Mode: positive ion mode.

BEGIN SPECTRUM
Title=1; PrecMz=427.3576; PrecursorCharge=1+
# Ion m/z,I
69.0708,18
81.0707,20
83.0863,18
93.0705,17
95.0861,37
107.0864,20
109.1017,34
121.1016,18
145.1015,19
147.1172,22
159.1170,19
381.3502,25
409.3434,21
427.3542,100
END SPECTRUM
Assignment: Low-mass fragments fit 147.1172 C11H15+, 109.1017 C8H13+, 107.0864 C8H11+, 95.0861 C7H11+, 81.0707 C6H9+. tR 6.9 min.

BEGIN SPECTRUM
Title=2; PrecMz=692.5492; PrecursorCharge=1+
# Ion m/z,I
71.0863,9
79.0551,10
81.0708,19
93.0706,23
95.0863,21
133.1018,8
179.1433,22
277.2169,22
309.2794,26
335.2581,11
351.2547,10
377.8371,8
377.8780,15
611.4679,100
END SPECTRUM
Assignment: Low-mass fragments fit 95.0863 C7H11+, 93.0706 C7H9+, 81.0708 C6H9+, 79.0551 C6H7+, 71.0863 C5H11+. Candidate ion formulas, none certain: C41H74NO7+ (score 0.33, explains 84%). tR 6.7 min.

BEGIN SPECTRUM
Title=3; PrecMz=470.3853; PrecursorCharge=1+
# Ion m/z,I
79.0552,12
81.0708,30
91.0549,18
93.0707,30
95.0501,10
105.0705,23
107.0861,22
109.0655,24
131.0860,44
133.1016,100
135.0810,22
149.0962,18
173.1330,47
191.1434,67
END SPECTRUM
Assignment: Low-mass fragments fit 173.1330 C13H17+, 131.0860 C10H11+, 105.0705 C8H9+, 93.0707 C7H9+, 81.0708 C6H9+. Candidate ion formulas, none certain: C27H52NO5+ (score 0.79, explains 100%). tR 6.7 min.

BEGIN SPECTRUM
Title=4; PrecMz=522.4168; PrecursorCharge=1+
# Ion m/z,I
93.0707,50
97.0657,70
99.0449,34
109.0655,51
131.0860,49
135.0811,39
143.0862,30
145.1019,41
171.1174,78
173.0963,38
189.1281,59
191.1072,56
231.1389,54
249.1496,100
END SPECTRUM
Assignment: Candidate ion formulas, none certain: C31H56NO5+ (score 0.73, explains 100%). If C31H56NO5+: peaks explained: 249.1496 C15H21O3+, 171.1174 C13H15+. tR 7.1 min.

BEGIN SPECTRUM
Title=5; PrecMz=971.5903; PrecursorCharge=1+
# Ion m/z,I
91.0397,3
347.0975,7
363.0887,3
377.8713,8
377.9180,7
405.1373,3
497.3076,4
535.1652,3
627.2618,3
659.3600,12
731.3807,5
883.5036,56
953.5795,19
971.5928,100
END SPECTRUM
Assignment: Neutral losses: H2O to 953.5795. Low-mass fragments fit 91.0397 C3H7O3+. tR 6.9 min.

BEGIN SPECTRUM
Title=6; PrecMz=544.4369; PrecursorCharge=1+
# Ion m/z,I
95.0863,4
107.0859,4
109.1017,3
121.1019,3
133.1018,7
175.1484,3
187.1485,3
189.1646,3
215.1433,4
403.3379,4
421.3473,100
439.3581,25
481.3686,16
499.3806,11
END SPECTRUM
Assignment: Neutral losses: C2H7N to 499.3806. Ion formula C34H58NO4+; adduct and structure open. Much of the strong signal is not assigned to this ion. tR 6.9 min.

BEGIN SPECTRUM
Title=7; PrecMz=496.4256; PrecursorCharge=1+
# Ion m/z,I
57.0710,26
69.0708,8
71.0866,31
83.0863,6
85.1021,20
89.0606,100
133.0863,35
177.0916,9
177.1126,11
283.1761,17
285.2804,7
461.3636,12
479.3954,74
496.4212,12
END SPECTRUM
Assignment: Fragment formulas: 479.3954 C26H55O7+, 71.0866 C5H11+, 57.0710 C4H9+. [M+NH4]+ of C26H54O7; a weak lead is 3,6,9,12,15,18-Hexaoxadotriacontan-1-ol, CCCCCCCCCCCCCCOCCOCCOCCOCCOCCOCCO or something close to it. Estimated probability 0.56. tR 6.2 min.
Ranked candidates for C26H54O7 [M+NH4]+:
  3,6,9,12,15,18-Hexaoxadotriacontan-1-ol, CCCCCCCCCCCCCCOCCOCCOCCOCCOCCOCCO: 56%
  something else: 44%

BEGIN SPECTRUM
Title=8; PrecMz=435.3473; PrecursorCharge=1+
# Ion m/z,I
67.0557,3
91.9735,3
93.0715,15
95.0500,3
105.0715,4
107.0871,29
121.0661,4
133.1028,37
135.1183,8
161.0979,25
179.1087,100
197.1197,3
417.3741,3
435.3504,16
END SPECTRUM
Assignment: [M+H]+ of C27H46O4; a weak lead is 3-O-palmitoylloliolide, CCCCCCCCCCCCCCCC(=O)OC1CC(C)(C)C2=CC(=O)OC2(C)C1 or something close to it. Estimated probability 0.51. tR 7.3 min.
Ranked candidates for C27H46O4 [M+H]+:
  3-O-palmitoylloliolide, CCCCCCCCCCCCCCCC(=O)OC1CC(C)(C)C2=CC(=O)OC2(C)C1: 51%
  something else: 49%

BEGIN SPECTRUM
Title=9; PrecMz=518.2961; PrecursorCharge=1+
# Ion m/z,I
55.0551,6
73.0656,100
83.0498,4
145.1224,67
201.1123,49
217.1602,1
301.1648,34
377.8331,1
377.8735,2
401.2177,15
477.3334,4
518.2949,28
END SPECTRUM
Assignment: Tentative composition C25H44NO10+. Estimated probability 0.65. tR 6.1 min.
Ranked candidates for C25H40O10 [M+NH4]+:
  CC(C)C1OC(=O)C(C(C)C)OC(=O)C(C(C)C)OC(=O)C(C(C)C)OC(=O)C(C(C)C)OC1=O (in silico): 16%
  something else: 84%

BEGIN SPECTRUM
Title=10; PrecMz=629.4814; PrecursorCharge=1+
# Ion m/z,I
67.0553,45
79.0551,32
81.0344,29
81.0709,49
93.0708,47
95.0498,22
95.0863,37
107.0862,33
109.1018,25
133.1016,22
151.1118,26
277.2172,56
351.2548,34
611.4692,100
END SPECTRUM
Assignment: Tentative composition C39H65O6+. tR 6.7 min.

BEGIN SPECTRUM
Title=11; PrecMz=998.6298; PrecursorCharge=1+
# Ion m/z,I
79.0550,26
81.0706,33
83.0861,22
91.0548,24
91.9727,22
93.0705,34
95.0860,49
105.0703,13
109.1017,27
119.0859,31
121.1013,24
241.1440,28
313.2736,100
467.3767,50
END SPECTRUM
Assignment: Low-mass fragments fit 119.0859 C9H11+, 109.1017 C8H13+, 95.0860 C7H11+, 93.0705 C7H9+, 81.0706 C6H9+. tR 6.3 min.

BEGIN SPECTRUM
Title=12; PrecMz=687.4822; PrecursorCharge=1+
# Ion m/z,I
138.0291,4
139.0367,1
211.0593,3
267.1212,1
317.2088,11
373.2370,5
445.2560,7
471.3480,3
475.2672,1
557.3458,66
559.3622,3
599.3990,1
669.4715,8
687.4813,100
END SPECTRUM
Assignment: Neutral losses: H2O to 669.4715. Candidate ion formulas, none certain: C39H68NaO8+ (score 0.62, explains 100%). Top candidate: [M+Na]+ of C39H68O8. tR 6.9 min.

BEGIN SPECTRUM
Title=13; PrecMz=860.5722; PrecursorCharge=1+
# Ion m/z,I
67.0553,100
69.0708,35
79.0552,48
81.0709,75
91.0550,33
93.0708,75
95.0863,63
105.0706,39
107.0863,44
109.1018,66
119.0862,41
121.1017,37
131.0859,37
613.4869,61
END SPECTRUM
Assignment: Low-mass fragments fit 109.1018 C8H13+, 95.0863 C7H11+, 93.0708 C7H9+, 81.0709 C6H9+, 67.0553 C5H7+. tR 6.1 min.

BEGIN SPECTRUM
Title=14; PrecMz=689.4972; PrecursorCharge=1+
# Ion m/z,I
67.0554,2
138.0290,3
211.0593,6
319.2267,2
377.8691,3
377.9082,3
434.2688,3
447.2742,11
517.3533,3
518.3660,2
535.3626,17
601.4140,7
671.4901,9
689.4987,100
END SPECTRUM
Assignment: Neutral losses: H2O to 671.4901. Low-mass fragments fit 67.0554 C5H7+. Candidate ion formulas, none certain: C39H70NaO8+ (score 0.71, explains 79%). Top candidate: [M+Na]+ of C39H70O8. tR 6.8 min.

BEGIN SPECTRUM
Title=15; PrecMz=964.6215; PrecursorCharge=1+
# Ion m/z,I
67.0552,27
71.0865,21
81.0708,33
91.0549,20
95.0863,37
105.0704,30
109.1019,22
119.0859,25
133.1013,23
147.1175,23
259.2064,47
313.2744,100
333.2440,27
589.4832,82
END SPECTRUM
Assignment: Low-mass fragments fit 119.0859 C9H11+, 105.0704 C8H9+, 95.0863 C7H11+, 81.0708 C6H9+, 67.0552 C5H7+. tR 6.8 min.

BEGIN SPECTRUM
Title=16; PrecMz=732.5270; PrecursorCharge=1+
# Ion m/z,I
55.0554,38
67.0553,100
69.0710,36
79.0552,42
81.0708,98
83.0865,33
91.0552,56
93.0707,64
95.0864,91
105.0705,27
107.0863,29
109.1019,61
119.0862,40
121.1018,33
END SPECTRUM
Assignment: Low-mass fragments fit 109.1019 C8H13+, 95.0864 C7H11+, 93.0707 C7H9+, 81.0708 C6H9+, 67.0553 C5H7+. Candidate ion formulas, none certain: C39H74NO11+ (score 0.21, explains 100%). tR 6.2 min.

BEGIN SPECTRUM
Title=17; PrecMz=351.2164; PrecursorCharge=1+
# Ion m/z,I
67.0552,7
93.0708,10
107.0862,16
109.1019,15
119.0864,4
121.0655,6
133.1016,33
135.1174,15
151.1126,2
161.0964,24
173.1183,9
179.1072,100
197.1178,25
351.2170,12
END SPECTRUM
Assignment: Fragment formulas: 197.1178 C11H17O3+, 179.1072 C11H15O2+, 161.0964 C11H13O+. C20H31O5+; most likely C20H30O5 as [M+H]+. No structure assigned. Estimated probability 0.71. tR 6.1 min.

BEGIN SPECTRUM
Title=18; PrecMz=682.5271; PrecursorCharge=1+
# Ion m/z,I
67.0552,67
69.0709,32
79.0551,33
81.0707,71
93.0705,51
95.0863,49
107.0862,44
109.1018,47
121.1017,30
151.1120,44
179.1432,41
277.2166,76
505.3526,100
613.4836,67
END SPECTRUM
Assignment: Low-mass fragments fit 109.1018 C8H13+, 95.0863 C7H11+, 93.0705 C7H9+, 81.0707 C6H9+, 67.0552 C5H7+. Candidate ion formulas, none certain: C39H72NO8+ (score 0.55, explains 89%). Top candidate: [M+H]+ of C39H71NO8. tR 6.9 min.

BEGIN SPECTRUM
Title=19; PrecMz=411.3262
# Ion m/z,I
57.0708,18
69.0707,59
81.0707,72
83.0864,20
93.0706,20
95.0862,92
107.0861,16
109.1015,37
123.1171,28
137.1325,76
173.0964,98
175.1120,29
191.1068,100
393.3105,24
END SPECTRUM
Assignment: Candidate ion formulas, none certain: C28H43O2+ (score 0.80, explains 96%). If C28H43O2+: fragment formulas: 191.1068 C12H15O2+, 173.0964 C12H13O+, 137.1325 C10H17+, 95.0862 C7H11+, 81.0707 C6H9+, 69.0707 C5H9+. tR 6.4 min.

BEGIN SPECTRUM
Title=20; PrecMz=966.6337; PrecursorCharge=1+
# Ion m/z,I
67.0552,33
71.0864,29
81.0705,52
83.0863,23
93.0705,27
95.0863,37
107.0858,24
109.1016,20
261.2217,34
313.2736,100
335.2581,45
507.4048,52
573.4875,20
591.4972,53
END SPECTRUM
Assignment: Low-mass fragments fit 95.0863 C7H11+, 93.0705 C7H9+, 81.0705 C6H9+, 71.0864 C5H11+, 67.0552 C5H7+. tR 6.9 min.

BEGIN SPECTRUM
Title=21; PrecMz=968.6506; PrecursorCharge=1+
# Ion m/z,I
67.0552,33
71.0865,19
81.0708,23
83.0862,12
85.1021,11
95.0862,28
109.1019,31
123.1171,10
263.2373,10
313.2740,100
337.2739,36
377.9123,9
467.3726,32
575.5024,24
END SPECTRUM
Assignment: Low-mass fragments fit 109.1019 C8H13+, 95.0862 C7H11+, 81.0708 C6H9+, 71.0865 C5H11+, 67.0552 C5H7+. tR 7.2 min.

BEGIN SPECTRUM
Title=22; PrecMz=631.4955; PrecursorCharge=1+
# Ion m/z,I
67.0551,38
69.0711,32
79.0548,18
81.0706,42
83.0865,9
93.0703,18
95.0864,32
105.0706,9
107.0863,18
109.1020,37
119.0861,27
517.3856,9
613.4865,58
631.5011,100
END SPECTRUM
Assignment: Neutral losses: H2O to 613.4865. Peaks explained: 613.4865 C39H65O5+, 109.1020 C8H13+, 81.0706 C6H9+, 67.0551 C5H7+. Tentative composition C39H67O6+. tR 6.8 min.

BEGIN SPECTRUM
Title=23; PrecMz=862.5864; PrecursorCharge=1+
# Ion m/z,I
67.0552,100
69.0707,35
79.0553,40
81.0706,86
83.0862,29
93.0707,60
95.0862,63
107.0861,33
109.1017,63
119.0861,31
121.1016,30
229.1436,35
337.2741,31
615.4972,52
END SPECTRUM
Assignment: Low-mass fragments fit 109.1017 C8H13+, 95.0862 C7H11+, 93.0707 C7H9+, 81.0706 C6H9+, 67.0552 C5H7+. tR 6.3 min.

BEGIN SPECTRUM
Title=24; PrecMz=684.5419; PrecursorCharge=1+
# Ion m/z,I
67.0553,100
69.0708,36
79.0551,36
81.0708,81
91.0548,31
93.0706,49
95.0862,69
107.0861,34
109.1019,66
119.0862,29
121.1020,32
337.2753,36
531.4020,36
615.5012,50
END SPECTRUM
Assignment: Candidate ion formulas, none certain: C39H74NO8+ (score 0.59, explains 95%). Top candidate: [M+H]+ of C39H73NO8. If C39H74NO8+: fragments: 109.1019 C8H13+, 95.0862 C7H11+, 81.0708 C6H9+, 67.0553 C5H7+. tR 6.8 min.

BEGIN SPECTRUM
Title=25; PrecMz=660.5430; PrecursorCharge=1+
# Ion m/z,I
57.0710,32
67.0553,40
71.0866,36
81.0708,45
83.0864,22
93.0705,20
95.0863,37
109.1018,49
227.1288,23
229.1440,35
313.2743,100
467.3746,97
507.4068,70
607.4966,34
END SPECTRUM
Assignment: Tentative composition C37H74NO8+. tR 6.8 min.

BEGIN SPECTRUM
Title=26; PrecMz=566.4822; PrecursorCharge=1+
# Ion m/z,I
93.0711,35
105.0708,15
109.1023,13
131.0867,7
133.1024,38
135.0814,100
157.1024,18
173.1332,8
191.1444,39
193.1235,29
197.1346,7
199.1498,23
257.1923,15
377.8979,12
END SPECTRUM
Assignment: Tentative composition C34H64NO5+. A better scan would help confirm this. Estimated probability 0.53. tR 7.0 min.

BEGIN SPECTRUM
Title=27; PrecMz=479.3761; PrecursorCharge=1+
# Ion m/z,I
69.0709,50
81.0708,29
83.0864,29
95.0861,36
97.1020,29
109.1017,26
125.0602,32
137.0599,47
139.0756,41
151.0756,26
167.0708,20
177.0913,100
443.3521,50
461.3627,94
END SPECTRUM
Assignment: Peaks explained: 461.3627 C29H49O4+, 443.3521 C29H47O3+, 177.0913 C11H13O2+, 139.0756 C8H11O2+, 137.0599 C8H9O2+, 69.0709 C5H9+. C29H51O5+; most likely C29H50O5 as [M+H]+. No structure assigned. Estimated probability 0.83. tR 6.1 min.

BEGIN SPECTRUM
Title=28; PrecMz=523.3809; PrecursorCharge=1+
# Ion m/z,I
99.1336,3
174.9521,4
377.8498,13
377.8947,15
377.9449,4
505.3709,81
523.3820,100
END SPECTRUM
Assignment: Neutral losses: H2O to 505.3709. Candidate ion formulas, none certain: C34H51O4+ (score 0.57, explains 40%). Top candidate: [M+H]+ of C34H50O4. tR 7.3 min.

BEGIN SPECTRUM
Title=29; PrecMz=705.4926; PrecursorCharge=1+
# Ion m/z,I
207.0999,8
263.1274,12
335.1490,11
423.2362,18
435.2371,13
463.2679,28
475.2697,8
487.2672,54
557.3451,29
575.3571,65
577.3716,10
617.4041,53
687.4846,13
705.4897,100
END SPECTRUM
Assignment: Neutral losses: H2O to 687.4846. tR 6.8 min.

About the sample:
Species: Plumbago aphylla
Instrument: Q Exactive
Study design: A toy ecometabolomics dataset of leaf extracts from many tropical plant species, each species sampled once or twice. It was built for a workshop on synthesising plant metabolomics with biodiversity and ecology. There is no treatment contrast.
Extract: ethyl acetate (100%)
Material: leaves
Method: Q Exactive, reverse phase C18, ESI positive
Project: sdiv ecometabolomics toydataset
